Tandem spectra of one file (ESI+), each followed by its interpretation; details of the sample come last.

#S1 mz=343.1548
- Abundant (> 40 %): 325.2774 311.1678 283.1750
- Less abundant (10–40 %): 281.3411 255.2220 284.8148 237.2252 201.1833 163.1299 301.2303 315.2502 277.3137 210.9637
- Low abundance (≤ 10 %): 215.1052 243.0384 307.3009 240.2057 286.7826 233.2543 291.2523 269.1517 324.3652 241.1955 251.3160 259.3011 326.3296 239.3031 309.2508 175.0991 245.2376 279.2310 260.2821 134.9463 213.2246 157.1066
Best ion formula, uncertain: C20H23O5+. This scan alone may not settle the call. Much of the strong signal is not assigned to this ion. tR 5.6 min.

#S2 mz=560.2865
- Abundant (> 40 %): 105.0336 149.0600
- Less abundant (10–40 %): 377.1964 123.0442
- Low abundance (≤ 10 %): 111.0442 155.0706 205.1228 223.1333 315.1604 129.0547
Ion C30H42NO9+, likely [M+NH4]+ of C30H38O9; structure open. tR 5.6 min.
Peak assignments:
- 377.1964 C21H29O6+
- 155.0706 C8H11O3+
- 149.0600 C9H9O2+
- 123.0442 C7H7O2+
- 111.0442 C6H7O2+
- 105.0336 C7H5O+

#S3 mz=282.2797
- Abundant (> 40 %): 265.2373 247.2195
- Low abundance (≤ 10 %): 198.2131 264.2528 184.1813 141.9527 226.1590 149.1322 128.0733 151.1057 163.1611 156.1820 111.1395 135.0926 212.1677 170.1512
Ion formula C18H36NO+; adduct and structure open. This scan alone may not settle the call. Much of the strong signal is not assigned to this ion. tR 5.9 min.

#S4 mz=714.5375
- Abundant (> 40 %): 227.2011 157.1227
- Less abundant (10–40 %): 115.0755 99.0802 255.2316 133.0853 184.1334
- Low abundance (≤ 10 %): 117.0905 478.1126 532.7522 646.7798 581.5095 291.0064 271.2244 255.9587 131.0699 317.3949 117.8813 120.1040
Low-mass fragments fit 157.1227 C9H17O2+, 115.0755 C6H11O2+, 99.0802 C6H11O+. tR 5.9 min.

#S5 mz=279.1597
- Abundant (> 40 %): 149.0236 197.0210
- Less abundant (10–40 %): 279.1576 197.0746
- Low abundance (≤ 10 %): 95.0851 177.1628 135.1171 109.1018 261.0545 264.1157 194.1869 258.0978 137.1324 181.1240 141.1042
Ion C16H23O4+, likely [M+H]+ of C16H22O4; structure open. Class: Benzene and substituted derivatives. tR 6.0 min.
Chance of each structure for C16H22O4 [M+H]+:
- Dibutyl phthalate, CCCCOC(=O)c1ccccc1C(=O)OCCCC: 0.13
- Diisobutyl phthalate, CC(C)COC(=O)c1ccccc1C(=O)OCC(C)C: 0.05
- Octyl hydrogen phthalate, CCCCCCCCOC(=O)c1ccccc1C(=O)O: 0.03
- none of these: 0.79
Peak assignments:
- 279.1576 C16H23O4+ precursor
- 149.0236 C8H5O3+
- 137.1324 C10H17+
- 135.1171 C10H15+
- 109.1018 C8H13+
- 95.0851 C7H11+

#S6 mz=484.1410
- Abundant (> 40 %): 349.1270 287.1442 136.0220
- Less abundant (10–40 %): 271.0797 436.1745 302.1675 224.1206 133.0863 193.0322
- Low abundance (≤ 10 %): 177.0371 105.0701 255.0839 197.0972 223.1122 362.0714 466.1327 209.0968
Low-mass fragments fit 133.0863 C6H13O3+, 105.0701 C8H9+. Candidate ion formulas, none certain: C23H27NNaO7S+ (score 0.36, explains 92%). tR 6.0 min.

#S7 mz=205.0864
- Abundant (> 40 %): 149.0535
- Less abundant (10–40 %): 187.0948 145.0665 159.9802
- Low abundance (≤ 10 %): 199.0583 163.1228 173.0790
Ion formula C12H13O3+; adduct and structure open. Possibly formed in the source. Much of the strong signal is not assigned to this ion. tR 6.1 min.

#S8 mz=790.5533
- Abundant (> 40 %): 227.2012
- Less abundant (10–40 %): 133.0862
Likely CCCCCCCCCCCC(=O)OCCOCCOCCOCCOCCOCCOCCOCCOCCOCCOCCOCCOCCO or a close isomer (C38H76O15, [M+NH4]+). Class: Fatty Acyls. tR 6.1 min.
Chance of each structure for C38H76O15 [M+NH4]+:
- CCCCCCCCCCCC(=O)OCCOCCOCCOCCOCCOCCOCCOCCOCCOCCOCCOCCOCCO: 0.72
- none of these: 0.28
Peak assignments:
- 227.2012 C14H27O2+
- 133.0862 C6H13O3+

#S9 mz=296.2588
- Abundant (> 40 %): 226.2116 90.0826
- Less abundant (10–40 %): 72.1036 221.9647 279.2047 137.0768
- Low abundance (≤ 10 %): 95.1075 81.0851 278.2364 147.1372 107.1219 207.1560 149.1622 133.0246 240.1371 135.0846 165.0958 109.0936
Best ion formula, uncertain: C18H34NO2+. Much of the strong signal is not assigned to this ion. tR 6.7 min.

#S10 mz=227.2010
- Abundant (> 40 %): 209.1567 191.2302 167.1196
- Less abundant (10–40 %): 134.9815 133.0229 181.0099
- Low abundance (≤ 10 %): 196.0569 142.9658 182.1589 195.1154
Best ion formula, uncertain: C14H27O2+. This scan alone may not settle the call. Much of the strong signal is not assigned to this ion. tR 6.8 min.

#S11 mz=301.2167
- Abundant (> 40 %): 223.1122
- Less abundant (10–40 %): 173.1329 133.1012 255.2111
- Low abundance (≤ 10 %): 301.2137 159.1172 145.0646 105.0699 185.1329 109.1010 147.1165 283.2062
Ion formula C20H29O2+; adduct and structure open. tR 6.8 min.

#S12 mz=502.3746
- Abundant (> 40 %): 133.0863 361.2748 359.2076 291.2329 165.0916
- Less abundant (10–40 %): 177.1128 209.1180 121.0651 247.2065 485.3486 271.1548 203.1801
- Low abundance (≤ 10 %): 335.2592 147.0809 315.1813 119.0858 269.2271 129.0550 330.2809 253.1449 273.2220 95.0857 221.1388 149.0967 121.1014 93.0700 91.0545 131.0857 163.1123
Tentatively CCCCCCCCCc1ccc(OCCOCCOCCOCCOCCOCCO)cc1 or a related isomer (C27H48O7, [M+NH4]+). tR 6.8 min.
Chance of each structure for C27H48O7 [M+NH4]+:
- CCCCCCCCCc1ccc(OCCOCCOCCOCCOCCOCCO)cc1: 0.21
- CCCCCCC(C)(C)c1ccc(OCCOCCOCCOCCOCCOCCO)cc1: 0.09
- none of these: 0.70
Peak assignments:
- 485.3486 C27H49O7+ (loss of NH3)
- 359.2076 C18H31O7+
- 315.1813 C16H27O6+
- 271.1548 C14H23O5+
- 269.2271 C20H29+
- 253.1449 C14H21O4+
- 247.2065 C17H27O+
- 209.1180 C12H17O3+
- 203.1801 C15H23+
- 165.0916 C10H13O2+
- 147.0809 C10H11O+
- 129.0550 C6H9O3+
- 121.0651 C8H9O+
- 119.0858 C9H11+

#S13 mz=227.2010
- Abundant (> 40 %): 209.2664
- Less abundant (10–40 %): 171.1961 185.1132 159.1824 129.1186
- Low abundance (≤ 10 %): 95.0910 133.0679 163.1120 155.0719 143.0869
Best ion formula, uncertain: C14H27O2+. Much of the strong signal is not assigned to this ion. tR 6.9 min.

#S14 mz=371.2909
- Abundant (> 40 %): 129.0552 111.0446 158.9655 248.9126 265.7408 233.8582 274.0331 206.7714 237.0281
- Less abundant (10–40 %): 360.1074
Best ion formula, uncertain: C20H39N2O4+. This ion alone may not settle the call. tR 7.0 min.

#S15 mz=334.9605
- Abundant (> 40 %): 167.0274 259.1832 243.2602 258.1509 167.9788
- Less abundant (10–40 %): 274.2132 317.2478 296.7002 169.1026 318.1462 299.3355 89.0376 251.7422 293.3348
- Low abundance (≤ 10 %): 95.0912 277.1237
Likely inorganic or metal-containing ion. This scan alone may not settle the call. tR 7.2 min.

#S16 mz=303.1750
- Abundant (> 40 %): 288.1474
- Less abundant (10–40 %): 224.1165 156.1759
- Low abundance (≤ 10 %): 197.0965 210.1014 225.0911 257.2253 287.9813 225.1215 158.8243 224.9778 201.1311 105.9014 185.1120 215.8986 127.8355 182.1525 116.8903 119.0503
Best ion formula, uncertain: C22H23O+. This ion alone may not settle the call. tR 7.2 min.

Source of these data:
Species: Homo sapiens
Instrument: LTQ Orbitrap Velos
Sample metadata: material: cells; strain: HEK293T-ACE2; treatment: SARS-CoV-2 infection (USA-WA1/2020)
Project: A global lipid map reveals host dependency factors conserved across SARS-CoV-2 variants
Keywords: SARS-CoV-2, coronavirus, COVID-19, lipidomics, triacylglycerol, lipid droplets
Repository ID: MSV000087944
